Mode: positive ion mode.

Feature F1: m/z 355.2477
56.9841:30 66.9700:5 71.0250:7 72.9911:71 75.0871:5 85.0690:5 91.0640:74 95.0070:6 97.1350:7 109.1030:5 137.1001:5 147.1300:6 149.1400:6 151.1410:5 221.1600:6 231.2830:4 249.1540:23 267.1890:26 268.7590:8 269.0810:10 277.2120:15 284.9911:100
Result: Likely siloxane background ion. This scan alone may not settle the call. Observed at 35.4 min.

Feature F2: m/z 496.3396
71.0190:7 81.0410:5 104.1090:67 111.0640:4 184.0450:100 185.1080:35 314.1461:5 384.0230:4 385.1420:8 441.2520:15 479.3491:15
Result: The ion is C24H51NO7P+. Observed at 35.4 min.

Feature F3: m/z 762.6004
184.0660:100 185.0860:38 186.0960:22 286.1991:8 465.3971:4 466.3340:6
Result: Ion formula probably C42H85NO8P+. Observed at 35.4 min.

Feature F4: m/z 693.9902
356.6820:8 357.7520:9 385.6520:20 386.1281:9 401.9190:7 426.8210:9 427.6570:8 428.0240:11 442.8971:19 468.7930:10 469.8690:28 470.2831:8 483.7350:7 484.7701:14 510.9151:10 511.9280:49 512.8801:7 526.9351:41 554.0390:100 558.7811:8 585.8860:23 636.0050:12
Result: Likely inorganic or metal-containing ion. Observed at 35.4 min.

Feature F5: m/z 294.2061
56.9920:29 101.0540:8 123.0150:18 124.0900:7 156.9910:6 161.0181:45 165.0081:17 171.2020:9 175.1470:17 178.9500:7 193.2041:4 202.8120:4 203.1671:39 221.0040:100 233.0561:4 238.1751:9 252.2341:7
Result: Ion formula probably C17H28NO3+. Much of the strong signal is not assigned to this ion. Observed at 35.4 min.

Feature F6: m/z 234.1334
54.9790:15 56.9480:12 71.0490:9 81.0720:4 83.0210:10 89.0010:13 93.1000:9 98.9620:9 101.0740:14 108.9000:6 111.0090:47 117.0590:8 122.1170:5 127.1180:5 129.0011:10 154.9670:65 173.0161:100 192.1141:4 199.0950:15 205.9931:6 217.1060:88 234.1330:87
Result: Mass differences fit NH3 to 217.1060, H2O + NH3 to 199.0950. Observed at 35.4 min.

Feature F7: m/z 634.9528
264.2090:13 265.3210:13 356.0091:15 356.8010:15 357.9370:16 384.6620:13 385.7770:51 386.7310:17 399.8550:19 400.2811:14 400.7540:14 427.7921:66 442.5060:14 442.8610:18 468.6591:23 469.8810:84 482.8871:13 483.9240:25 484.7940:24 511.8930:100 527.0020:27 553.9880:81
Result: Likely inorganic or metal-containing ion. Observed at 35.4 min.

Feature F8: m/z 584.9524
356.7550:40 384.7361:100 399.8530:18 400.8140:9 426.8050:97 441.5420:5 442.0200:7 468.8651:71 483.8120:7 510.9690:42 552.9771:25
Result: Likely inorganic or metal-containing ion. Observed at 35.4 min.

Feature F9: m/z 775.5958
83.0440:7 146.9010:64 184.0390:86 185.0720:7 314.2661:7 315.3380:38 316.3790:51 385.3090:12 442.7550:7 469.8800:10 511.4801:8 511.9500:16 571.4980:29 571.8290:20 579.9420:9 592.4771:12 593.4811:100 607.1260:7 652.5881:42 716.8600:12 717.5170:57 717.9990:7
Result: Ion formula probably C42H84N2O8P+. Observed at 35.4 min.

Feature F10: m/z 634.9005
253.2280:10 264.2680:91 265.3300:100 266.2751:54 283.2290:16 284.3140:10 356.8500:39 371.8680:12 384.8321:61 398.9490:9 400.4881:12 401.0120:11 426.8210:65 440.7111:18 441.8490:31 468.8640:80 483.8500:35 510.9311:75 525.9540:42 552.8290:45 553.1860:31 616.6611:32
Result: Likely inorganic or metal-containing ion. Observed at 35.4 min.

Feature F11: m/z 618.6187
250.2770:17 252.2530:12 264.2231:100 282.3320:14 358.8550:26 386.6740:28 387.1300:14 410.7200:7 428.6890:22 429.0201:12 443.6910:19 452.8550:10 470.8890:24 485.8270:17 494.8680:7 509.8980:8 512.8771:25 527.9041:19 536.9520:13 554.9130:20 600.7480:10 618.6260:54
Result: Likely inorganic or metal-containing ion. Observed at 35.5 min.

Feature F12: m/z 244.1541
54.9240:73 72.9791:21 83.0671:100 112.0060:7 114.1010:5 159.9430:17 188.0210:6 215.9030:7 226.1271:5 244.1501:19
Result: Ion formula probably C12H22NO4+. This scan alone may not settle the call. Much of the strong signal is not assigned to this ion. Observed at 35.5 min.

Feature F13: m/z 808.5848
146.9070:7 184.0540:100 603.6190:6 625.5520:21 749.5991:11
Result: Ion formula probably C46H83NO8P+. Much of the strong signal is not assigned to this ion. Observed at 35.5 min.

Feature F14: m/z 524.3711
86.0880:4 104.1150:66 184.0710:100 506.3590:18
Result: The ion is C26H55NO7P+. This scan alone may not settle the call. Observed at 35.5 min.

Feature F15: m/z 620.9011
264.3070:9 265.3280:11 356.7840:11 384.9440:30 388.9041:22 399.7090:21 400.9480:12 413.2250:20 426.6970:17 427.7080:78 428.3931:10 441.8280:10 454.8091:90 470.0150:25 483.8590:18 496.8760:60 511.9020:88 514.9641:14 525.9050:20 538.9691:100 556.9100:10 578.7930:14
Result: Likely inorganic or metal-containing ion. Observed at 35.5 min.

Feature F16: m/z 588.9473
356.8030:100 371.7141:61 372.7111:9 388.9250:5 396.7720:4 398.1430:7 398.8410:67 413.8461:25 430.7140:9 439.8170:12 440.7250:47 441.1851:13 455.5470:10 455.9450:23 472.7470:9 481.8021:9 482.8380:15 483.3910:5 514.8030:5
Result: Likely inorganic or metal-containing ion. Observed at 35.5 min.

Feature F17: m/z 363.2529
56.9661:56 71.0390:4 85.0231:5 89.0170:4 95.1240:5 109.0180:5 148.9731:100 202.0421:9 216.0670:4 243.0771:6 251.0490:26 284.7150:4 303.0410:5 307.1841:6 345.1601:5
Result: Ion formula probably C22H35O4+. Much of the strong signal is not assigned to this ion. Observed at 35.5 min.

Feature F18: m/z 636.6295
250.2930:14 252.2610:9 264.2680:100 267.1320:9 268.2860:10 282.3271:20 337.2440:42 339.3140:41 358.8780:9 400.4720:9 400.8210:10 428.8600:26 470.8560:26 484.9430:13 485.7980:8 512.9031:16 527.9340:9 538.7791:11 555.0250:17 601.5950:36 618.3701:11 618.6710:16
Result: Tentatively the lipid Cer 41:1;O2 (C41H81NO3, [M+H]+). Observed at 35.5 min.

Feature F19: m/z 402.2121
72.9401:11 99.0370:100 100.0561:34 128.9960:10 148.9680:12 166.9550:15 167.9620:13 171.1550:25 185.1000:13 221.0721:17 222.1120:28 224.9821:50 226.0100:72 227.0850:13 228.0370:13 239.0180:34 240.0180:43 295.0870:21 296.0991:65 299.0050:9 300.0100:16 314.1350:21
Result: Likely siloxane background ion. This scan alone may not settle the call. Observed at 35.5 min.

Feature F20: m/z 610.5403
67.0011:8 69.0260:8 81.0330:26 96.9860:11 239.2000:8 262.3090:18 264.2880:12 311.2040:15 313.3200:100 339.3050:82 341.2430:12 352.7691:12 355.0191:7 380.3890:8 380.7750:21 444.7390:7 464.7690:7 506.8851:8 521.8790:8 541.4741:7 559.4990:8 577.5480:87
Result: Ion formula probably C37H72NO5+. This scan alone may not settle the call. Much of the strong signal is not assigned to this ion. Observed at 35.5 min.

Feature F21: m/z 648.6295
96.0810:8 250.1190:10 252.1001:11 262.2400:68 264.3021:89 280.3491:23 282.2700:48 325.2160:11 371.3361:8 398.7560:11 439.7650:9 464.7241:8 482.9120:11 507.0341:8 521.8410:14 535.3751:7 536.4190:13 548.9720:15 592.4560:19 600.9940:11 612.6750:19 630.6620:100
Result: Ion formula probably C42H82NO3+. This scan alone may not settle the call. Much of the strong signal is not assigned to this ion. Observed at 35.5 min.

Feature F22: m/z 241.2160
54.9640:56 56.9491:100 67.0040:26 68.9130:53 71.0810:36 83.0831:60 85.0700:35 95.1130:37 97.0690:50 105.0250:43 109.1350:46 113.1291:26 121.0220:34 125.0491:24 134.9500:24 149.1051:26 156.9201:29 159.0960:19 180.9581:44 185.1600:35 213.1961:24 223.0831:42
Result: Unknown. Observed at 35.5 min.

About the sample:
Organism or sample type: Homo sapiens
Acquired on: Orbitrap Eclipse
Preparation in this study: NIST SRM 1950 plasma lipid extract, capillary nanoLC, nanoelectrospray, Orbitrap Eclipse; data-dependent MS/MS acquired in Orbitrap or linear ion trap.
Method: MS/MS in quadrupole linear ion trap
Material: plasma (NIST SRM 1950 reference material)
Project: Maximizing MS/MS Acquisition for Lipidomics Using Capillary Separation and Orbitrap Tribrid Mass Spectrometer
Accession: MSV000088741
